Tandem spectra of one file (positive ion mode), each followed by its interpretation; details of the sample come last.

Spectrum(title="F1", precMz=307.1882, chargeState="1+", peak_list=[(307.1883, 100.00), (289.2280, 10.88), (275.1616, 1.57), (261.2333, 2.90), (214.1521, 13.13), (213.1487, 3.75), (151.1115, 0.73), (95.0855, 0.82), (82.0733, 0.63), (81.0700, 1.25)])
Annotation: Precursor loses CH4O to 275.1616. The ion is C16H28NaO4+. Another ion of the same compound would help confirm this. Retention 9.0 min.

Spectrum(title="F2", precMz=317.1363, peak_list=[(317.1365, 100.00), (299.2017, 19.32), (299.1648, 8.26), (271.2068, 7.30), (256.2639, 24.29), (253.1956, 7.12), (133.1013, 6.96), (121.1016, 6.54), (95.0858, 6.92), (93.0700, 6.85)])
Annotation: C16H22NaO5+; most likely C16H22O5 as [M+Na]+. No structure assigned. Confidence 0.86. Retention 9.3 min.

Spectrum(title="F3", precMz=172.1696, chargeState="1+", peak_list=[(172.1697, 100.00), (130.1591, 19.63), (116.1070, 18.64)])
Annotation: Precursor loses C2H2O to 130.1591, C4H8 to 116.1070. C10H22NO+; most likely C10H21NO as [M+H]+. No structure assigned. Class: Carboxylic acids and derivatives. Confidence 0.99. Retention 8.5 min.
Structure candidates for C10H21NO [M+H]+, most likely first: N,N-Dibutylacetamide, CCCCN(CCCC)C(C)=O, p=0.39 | none of these, p=0.61

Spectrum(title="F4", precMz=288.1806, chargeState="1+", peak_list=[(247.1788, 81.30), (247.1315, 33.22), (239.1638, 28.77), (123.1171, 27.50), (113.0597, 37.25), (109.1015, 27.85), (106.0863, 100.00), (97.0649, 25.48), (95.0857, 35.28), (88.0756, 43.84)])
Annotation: C14H26NO5+; most likely C14H25NO5 as [M+H]+. No structure assigned. Confidence 0.71. Retention 8.6 min.
Structure candidates for C14H25NO5 [M+H]+, most likely first: O=C(CC1(C(=O)O)CCCCCC1)N(CCO)CCO, p=0.10 | COCC(O)CNC(=O)CC1(C(=O)O)CCCCCC1, p=0.06 | O=C(O)CC1(CC(=O)N(CCO)CCO)CCCCC1, p=0.05 | none of these, p=0.79

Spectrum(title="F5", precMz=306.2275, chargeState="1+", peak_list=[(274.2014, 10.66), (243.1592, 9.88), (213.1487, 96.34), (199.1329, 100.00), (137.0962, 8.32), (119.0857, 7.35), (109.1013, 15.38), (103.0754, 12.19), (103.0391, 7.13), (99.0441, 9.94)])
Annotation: Precursor loses CH4O to 274.2014. The ion is C15H32NO5+. Another ion of the same compound would help confirm this. Confidence 0.93. Retention 9.4 min.

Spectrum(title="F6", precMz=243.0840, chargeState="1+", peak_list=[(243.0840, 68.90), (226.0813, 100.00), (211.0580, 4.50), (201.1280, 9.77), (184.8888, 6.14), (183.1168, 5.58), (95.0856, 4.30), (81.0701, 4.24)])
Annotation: C15H15OS+; most likely C15H14OS as [M+H]+. No structure assigned. Confidence 0.88. Retention 9.2 min.
Structure candidates for C15H14OS [M+H]+, most likely first: 9,9-dimethylthioxanthene 10-oxide, CC1(C)c2ccccc2S(=O)c2ccccc21, p=0.10 | 2,7-dimethyl-9H-thioxanthene 10-oxide, Cc1ccc2c(c1)Cc1cc(C)ccc1S2=O, p=0.07 | 2-ethyl-8-methyldibenzothiophene 5-oxide, CCc1ccc2c(c1)-c1cc(C)ccc1S2=O, p=0.04 | 1,2-dimethyl-9H-thioxanthene 10-oxide, Cc1ccc2c(c1C)Cc1ccccc1S2=O, p=0.04 | none of these, p=0.75

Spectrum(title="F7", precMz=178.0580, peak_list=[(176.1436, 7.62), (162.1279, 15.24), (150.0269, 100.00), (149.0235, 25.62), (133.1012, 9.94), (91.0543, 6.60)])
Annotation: Precursor loses C2H4 to 150.0269. No confident formula. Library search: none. Retention 9.1 min.

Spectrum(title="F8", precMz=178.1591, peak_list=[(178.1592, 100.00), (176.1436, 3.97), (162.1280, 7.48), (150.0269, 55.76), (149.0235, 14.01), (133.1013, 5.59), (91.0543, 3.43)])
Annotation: Precursor loses C2H7N to 133.1013. The ion is C12H20N+. Retention 9.1 min.

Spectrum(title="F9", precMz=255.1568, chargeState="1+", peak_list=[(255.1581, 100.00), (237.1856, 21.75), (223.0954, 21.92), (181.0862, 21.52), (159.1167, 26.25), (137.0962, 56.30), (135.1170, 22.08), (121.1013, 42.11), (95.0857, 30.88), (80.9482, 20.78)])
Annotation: Formula candidates: C12H24NaO4+ 0.21. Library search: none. Retention 9.1 min.

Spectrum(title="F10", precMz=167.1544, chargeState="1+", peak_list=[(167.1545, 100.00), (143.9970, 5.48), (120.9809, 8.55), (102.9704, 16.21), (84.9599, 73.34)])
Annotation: Tentative composition C10H19N2+. The call may need more than this one scan. Retention 9.3 min.

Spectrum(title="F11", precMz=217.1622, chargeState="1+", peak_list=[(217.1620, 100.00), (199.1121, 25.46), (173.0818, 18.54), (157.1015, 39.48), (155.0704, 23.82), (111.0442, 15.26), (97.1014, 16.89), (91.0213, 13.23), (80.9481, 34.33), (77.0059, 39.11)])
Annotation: Tentative composition C12H25OS+. The call may need more than this one scan. Retention 9.0 min.

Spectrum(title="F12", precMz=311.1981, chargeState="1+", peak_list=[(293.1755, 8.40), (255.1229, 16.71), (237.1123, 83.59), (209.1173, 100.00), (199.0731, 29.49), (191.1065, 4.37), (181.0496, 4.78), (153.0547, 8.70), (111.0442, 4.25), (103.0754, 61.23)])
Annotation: Small ions: 153.0547 C8H9O3+, 103.0754 C5H11O2+. No confident formula. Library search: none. Retention 9.4 min.

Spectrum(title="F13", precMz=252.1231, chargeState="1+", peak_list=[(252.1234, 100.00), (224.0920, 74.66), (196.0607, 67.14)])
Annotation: Precursor loses C2H4 to 224.0920, C4H8 to 196.0607. Likely CCOC(=O)c1cc(C(=O)OCC)c(C)nc1C (C13H17NO4, [M+H]+). Class: Pyridines and derivatives. Confidence 0.73. Retention 9.1 min.
Structure candidates for C13H17NO4 [M+H]+, most likely first: CCOC(=O)c1cc(C(=O)OCC)c(C)nc1C, p=0.73 | diethyl 2-ethylpyridine-3,5-dicarboxylate, CCOC(=O)c1cnc(CC)c(C(=O)OCC)c1, p=0.08 | none of these, p=0.19

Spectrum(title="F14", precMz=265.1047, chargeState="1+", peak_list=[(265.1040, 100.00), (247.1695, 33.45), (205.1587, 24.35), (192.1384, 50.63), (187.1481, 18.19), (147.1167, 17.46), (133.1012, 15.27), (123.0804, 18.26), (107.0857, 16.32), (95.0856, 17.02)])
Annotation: Tentative composition C12H18NaO5+. Another ion of the same compound would help confirm this. Confidence 0.57. Retention 8.6 min.

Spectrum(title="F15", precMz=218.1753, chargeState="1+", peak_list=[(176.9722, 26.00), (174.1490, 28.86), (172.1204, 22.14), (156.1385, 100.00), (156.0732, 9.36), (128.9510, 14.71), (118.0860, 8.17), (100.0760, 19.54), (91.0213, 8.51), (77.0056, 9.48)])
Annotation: Small ions: 174.1490 C9H20NO2+, 156.1385 C9H18NO+, 118.0860 C5H12NO2+, 100.0760 C5H10NO+. Formula candidates: C11H24NO3+ 0.37. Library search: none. Retention 8.7 min.

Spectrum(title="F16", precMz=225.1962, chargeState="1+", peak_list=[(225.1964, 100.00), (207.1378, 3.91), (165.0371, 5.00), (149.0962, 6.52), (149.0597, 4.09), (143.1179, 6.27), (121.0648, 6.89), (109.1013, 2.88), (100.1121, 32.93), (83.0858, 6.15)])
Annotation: [M+H]+ of C13H24N2O; best candidate, uncertain: Dicyclohexylurea, O=C(NC1CCCCC1)NC1CCCCC1. Confidence 0.68. Retention 8.6 min.
Structure candidates for C13H24N2O [M+H]+, most likely first: Dicyclohexylurea, O=C(NC1CCCCC1)NC1CCCCC1, p=0.68 | none of these, p=0.32

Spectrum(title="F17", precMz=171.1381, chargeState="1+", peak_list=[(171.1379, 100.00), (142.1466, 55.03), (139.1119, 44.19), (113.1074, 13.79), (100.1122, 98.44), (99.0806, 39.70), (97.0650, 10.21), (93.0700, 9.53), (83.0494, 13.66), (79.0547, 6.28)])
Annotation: Precursor loses CH4O to 139.1119. C10H19O2+; most likely C10H18O2 as [M+H]+. No structure assigned. Retention 9.3 min.

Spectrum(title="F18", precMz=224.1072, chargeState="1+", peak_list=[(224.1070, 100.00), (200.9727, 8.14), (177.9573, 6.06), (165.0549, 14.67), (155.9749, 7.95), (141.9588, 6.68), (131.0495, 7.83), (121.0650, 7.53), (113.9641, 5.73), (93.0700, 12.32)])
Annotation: Tentative composition C15H14NO+. Retention 8.9 min.

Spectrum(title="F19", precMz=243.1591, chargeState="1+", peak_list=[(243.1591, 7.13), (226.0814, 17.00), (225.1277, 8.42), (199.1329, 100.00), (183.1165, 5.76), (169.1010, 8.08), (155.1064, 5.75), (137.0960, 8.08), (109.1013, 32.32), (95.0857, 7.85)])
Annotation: Tentative composition C13H23O4+. Confidence 0.85. Retention 9.4 min.

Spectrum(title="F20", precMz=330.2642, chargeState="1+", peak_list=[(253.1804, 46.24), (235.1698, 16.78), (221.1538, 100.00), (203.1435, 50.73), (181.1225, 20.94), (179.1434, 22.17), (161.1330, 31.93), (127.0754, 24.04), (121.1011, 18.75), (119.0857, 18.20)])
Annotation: Tentative composition C18H36NO4+. Confidence 0.75. Retention 8.9 min.

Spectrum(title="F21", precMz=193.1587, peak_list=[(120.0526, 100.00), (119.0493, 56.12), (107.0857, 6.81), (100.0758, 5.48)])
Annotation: The ion is C13H21O+. Another ion of the same compound would help confirm this. Some main peaks are unassigned, so the spectrum may be mixed. Retention 9.2 min.

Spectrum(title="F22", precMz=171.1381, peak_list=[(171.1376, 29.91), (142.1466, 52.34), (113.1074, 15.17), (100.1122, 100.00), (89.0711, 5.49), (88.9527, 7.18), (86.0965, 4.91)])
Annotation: C10H19O2+; most likely C10H18O2 as [M+H]+. No structure assigned. Some main peaks are unassigned, so the spectrum may be mixed. Retention 8.9 min.

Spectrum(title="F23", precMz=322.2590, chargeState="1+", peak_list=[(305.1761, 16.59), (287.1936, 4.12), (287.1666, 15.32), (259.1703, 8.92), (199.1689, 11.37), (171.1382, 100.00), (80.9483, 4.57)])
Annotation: [M+NH4]+ of C16H32O5; best candidate, uncertain: 2-[2-(2-ethoxyethoxy)ethoxy]ethyl octanoate, CCCCCCCC(=O)OCCOCCOCCOCC. Class: Fatty Acyls. Confidence 0.60. Retention 8.8 min.
Structure candidates for C16H32O5 [M+NH4]+, most likely first: 2-[2-(2-ethoxyethoxy)ethoxy]ethyl octanoate, CCCCCCCC(=O)OCCOCCOCCOCC, p=0.60 | 2-[2-(2-ethoxyethoxy)ethoxy]ethyl 2-ethylhexanoate, CCCCC(CC)C(=O)OCCOCCOCCOCC, p=0.07 | 2-[2-(2-hydroxyethoxy)ethoxy]ethyl decanoate, CCCCCCCCCC(=O)OCCOCCOCCO, p=0.04 | none of these, p=0.29

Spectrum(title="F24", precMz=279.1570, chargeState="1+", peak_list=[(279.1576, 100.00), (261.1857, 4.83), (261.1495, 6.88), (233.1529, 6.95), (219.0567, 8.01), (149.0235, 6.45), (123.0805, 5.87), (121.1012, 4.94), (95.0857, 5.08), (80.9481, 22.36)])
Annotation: The ion is C14H24NaO4+. Another ion of the same compound would help confirm this. Retention 8.8 min.

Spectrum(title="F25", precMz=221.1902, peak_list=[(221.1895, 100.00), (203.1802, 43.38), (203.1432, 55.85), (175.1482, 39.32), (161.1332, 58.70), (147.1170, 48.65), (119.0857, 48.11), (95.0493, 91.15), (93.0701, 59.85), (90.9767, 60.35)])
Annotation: Precursor loses H2O to 203.1802, C2H6O to 175.1482. C15H25O+; most likely C15H24O as [M+H]+. No structure assigned. Confidence 0.78. Retention 9.1 min.

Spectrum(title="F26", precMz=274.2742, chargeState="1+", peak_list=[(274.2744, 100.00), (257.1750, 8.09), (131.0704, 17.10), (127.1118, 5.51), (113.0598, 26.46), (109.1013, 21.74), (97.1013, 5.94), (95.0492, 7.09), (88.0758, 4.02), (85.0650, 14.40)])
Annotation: The ion is C16H36NO2+. Retention 8.7 min.

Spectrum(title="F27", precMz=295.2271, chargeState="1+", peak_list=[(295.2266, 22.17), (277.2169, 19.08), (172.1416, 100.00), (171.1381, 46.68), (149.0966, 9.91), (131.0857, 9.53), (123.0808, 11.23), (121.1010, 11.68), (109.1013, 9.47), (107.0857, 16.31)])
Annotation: Precursor loses H2O to 277.2169. The ion is C18H31O3+. Confidence 1.00. Retention 9.2 min.

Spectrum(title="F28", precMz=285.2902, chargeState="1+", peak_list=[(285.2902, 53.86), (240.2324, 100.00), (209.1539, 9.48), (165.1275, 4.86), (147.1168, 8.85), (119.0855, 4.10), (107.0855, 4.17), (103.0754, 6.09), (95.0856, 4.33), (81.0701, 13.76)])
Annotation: Precursor loses C2H7N to 240.2324. [M+H]+ of C17H36N2O; probably N-[3-(Dimethylamino)propyl]dodecanamide, CCCCCCCCCCCC(=O)NCCCN(C)C or a near isomer. Confidence 0.77. Retention 8.6 min.
Structure candidates for C17H36N2O [M+H]+, most likely first: N-[3-(Dimethylamino)propyl]dodecanamide, CCCCCCCCCCCC(=O)NCCCN(C)C, p=0.27 | none of these, p=0.73

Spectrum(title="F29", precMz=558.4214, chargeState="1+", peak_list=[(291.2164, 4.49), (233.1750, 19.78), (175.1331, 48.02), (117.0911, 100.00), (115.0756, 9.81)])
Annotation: [M+NH4]+ of C27H56O10; best candidate, uncertain: PPG (9), CC(O)COC(C)COC(C)COC(C)COC(C)COC(C)COC(C)COC(C)COC(C)CO. Class: Organooxygen compounds. Confidence 0.67. Retention 8.5 min.
Structure candidates for C27H56O10 [M+NH4]+, most likely first: PPG (9), CC(O)COC(C)COC(C)COC(C)COC(C)COC(C)COC(C)COC(C)COC(C)CO, p=0.67 | none of these, p=0.33

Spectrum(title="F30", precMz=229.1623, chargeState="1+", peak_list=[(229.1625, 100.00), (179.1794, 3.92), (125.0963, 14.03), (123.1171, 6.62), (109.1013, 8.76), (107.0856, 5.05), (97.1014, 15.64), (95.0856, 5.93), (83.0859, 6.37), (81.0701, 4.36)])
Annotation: Tentative composition C13H25OS+. The call may need more than this one scan. Confidence 0.79. Retention 9.1 min.

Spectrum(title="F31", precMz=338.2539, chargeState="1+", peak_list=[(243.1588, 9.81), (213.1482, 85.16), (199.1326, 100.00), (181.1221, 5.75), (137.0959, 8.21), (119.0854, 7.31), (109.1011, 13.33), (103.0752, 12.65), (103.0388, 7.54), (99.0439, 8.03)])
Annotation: C16H36NO6+; most likely C16H32O6 as [M+NH4]+. No structure assigned. Some main peaks are unassigned, so the spectrum may be mixed. Retention 9.3 min.

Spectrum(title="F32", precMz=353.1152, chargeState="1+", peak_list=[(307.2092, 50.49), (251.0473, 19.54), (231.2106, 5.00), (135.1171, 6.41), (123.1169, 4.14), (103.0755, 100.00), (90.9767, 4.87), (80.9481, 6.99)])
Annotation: Tentative composition C17H22O6P+. Class: Organic phosphoric acids and derivatives. This scan alone may not settle the call. Confidence 0.72. Retention 9.3 min.
Structure candidates for C17H21O6P [M+H]+, most likely first: COCCOCCOP(=O)(Oc1ccccc1)Oc1ccccc1 (in silico), p=0.12 | none of these, p=0.88

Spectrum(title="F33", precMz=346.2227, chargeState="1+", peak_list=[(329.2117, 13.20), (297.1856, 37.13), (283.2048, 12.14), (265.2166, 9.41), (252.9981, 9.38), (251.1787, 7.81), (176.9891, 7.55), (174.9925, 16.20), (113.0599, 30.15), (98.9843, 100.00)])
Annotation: The ion is C17H32NO6+. This scan alone may not settle the call. Some main peaks are unassigned, so the spectrum may be mixed. Retention 9.4 min.

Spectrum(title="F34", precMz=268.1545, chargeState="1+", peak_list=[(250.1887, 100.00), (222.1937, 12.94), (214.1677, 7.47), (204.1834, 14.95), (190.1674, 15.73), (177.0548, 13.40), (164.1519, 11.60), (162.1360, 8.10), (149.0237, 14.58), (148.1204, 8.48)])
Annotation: C14H22NO4+; most likely C14H18O4 as [M+NH4]+. No structure assigned. Some main peaks are unassigned, so the spectrum may be mixed. Retention 9.1 min.

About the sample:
Source given for the study: environmental samples
Instrument: Q Exactive
Study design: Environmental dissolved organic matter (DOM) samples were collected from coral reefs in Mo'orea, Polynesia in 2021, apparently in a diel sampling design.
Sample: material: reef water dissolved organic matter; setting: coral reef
Project: Moorea2021 Diel PearlJam Recharge
